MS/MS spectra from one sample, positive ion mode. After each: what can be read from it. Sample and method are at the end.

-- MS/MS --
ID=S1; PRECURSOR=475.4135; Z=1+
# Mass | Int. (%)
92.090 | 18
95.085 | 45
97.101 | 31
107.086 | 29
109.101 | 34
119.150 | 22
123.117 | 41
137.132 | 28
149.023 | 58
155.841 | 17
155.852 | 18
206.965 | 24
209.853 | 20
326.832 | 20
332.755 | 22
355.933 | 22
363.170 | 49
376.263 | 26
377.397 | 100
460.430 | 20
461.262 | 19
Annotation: Tentative composition C31H55O3+. Eluted at 62.2 min.

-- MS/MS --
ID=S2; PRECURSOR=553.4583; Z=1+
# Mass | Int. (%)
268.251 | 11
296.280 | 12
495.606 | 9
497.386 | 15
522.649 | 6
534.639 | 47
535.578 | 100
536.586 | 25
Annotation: Tentative composition C35H62NaO3+. Another ion of the same compound would help confirm this. Eluted at 62.3 min.

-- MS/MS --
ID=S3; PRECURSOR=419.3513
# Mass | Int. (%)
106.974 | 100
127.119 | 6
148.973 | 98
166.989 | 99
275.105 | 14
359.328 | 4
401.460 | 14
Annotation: Ion formula C27H47O3+; adduct and structure open. A better scan would help confirm this. Much of the strong signal is not assigned to this ion. Eluted at 62.3 min.

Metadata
Organism or sample type: Homo sapiens
Instrument: LTQ Orbitrap Velos
Method: lipidomics, positive mode
Treatment: MERS-CoV delta16 mutant infection
Material: Calu-3 2B4 cells
Time: 18 hours
Dataset: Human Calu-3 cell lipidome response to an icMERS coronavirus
